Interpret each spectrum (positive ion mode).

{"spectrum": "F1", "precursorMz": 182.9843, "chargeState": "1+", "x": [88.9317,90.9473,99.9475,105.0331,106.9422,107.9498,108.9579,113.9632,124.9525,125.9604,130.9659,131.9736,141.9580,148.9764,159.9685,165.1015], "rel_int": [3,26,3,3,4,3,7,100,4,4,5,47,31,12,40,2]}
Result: Likely iron adduct ion: FeC5H7N2O2+. (p = 0.91). RT 88 s.

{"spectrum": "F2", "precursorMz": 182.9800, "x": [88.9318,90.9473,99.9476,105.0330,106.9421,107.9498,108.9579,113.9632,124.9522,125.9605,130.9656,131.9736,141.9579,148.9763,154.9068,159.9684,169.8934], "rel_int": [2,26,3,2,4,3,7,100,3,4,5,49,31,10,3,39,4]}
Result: Reads as inorganic or metal-containing ion. (p = 0.80). RT 62 s.

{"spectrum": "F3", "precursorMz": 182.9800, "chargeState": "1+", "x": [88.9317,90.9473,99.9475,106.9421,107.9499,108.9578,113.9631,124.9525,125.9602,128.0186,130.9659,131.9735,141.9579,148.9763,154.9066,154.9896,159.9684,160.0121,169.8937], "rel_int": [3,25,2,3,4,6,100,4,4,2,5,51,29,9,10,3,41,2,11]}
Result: Reads as inorganic or metal-containing ion. (p = 0.80). RT 48 s.

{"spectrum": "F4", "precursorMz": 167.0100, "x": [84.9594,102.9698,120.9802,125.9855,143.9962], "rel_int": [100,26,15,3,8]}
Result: Likely calcium adduct ion: CaC3H8N2O2Na+. (p = 0.86). RT 31 s.

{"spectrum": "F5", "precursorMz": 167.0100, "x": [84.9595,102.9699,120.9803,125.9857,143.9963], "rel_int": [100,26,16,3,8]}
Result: Likely calcium adduct ion: CaC3H8N2O2Na+. (p = 0.86). RT 93 s.

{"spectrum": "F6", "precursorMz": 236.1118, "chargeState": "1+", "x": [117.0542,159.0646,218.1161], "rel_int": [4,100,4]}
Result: Likely triacetin, CC(=O)OCC(COC(C)=O)OC(C)=O (C9H14O6, [M+NH4]+). (p = 0.82). RT 61 s.
Candidates for C9H14O6 [M+NH4]+, with the chance of each: triacetin, CC(=O)OCC(COC(C)=O)OC(C)=O, p=82%; 1,1-diacetyloxypropan-2-yl acetate, CC(=O)OC(C)C(OC(C)=O)OC(C)=O, p=4%; none of these, p=14%

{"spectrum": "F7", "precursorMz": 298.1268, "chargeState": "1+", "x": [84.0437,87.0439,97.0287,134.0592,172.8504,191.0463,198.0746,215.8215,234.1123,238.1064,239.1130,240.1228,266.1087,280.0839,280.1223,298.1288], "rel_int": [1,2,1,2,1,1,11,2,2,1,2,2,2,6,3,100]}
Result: Best ion formula, uncertain: C14H20NO6+. This ion alone may not settle the call. (p = 0.83). RT 42 s.

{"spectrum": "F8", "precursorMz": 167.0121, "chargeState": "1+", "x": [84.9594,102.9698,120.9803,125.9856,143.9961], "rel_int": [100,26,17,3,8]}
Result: Reads as inorganic or metal-containing ion. (p = 0.80). RT 62 s.

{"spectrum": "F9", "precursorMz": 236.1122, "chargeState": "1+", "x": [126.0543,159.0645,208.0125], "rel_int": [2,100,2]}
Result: Likely triacetin, CC(=O)OCC(COC(C)=O)OC(C)=O (C9H14O6, [M+NH4]+). (p = 0.80). RT 45 s.
Candidates for C9H14O6 [M+NH4]+, with the chance of each: triacetin, CC(=O)OCC(COC(C)=O)OC(C)=O, p=80%; 1,1-diacetyloxypropan-2-yl acetate, CC(=O)OC(C)C(OC(C)=O)OC(C)=O, p=4%; none of these, p=16%

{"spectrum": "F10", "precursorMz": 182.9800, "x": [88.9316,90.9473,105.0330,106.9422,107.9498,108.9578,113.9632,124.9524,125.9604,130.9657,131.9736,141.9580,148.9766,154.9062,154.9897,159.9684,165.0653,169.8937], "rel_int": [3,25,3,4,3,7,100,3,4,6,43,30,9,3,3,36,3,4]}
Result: Reads as inorganic or metal-containing ion. (p = 0.80). RT 57 s.

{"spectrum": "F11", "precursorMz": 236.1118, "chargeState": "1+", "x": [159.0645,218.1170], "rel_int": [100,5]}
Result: Likely triacetin, CC(=O)OCC(COC(C)=O)OC(C)=O (C9H14O6, [M+NH4]+). (p = 0.81). RT 66 s.
Candidates for C9H14O6 [M+NH4]+, with the chance of each: triacetin, CC(=O)OCC(COC(C)=O)OC(C)=O, p=81%; 1,1-diacetyloxypropan-2-yl acetate, CC(=O)OC(C)C(OC(C)=O)OC(C)=O, p=4%; none of these, p=15%

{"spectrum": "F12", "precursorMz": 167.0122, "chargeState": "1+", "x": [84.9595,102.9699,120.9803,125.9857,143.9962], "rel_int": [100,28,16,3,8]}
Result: Reads as inorganic or metal-containing ion. (p = 0.80). RT 72 s.

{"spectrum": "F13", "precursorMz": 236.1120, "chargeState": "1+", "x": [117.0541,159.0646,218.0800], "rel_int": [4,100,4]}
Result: Likely triacetin, CC(=O)OCC(COC(C)=O)OC(C)=O (C9H14O6, [M+NH4]+). (p = 0.81). RT 77 s.
Candidates for C9H14O6 [M+NH4]+, with the chance of each: triacetin, CC(=O)OCC(COC(C)=O)OC(C)=O, p=81%; 1,1-diacetyloxypropan-2-yl acetate, CC(=O)OC(C)C(OC(C)=O)OC(C)=O, p=4%; none of these, p=15%

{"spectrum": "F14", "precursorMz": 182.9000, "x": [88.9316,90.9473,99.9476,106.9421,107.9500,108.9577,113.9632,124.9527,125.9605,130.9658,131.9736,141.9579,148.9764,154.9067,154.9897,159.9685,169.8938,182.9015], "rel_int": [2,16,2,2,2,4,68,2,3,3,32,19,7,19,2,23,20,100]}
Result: Reads as inorganic or metal-containing ion. (p = 0.80). RT 37 s.

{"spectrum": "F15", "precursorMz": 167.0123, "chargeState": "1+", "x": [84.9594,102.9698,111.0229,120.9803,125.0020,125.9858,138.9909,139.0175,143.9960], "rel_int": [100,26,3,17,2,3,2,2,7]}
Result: Reads as inorganic or metal-containing ion. (p = 0.80). RT 49 s.

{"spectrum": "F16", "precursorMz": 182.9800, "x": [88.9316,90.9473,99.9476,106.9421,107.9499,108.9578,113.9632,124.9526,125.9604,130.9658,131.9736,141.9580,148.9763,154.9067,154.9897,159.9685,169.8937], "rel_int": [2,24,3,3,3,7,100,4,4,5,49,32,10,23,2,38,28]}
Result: Reads as inorganic or metal-containing ion. (p = 0.80). RT 36 s.

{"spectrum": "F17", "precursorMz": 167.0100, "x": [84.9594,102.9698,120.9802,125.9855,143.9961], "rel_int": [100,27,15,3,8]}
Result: Likely calcium adduct ion: CaC3H8N2O2Na+. (p = 0.86). RT 67 s.

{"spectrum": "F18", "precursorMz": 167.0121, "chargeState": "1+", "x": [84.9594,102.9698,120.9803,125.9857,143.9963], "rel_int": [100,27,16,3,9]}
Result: Reads as inorganic or metal-containing ion. (p = 0.80). RT 88 s.

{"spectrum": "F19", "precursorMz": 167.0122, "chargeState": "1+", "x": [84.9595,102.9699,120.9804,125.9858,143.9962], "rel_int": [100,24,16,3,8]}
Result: Reads as inorganic or metal-containing ion. (p = 0.80). RT 83 s.

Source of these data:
Source given for the study: environmental samples
Acquired on: Q Exactive
Preparation in this study: Soil water solid phase extraction (PPL), eluted with methanol; reverse phase C18 LC-MS/MS, Q Exactive, positive electrospray.
Sample metadata: extract: solid phase extraction (PPL), methanol; material: soil dissolved organic matter; method: C18 reverse phase, positive mode, Q Exactive; setting: Amazon rain-forest soil
Data set: Soil DOM
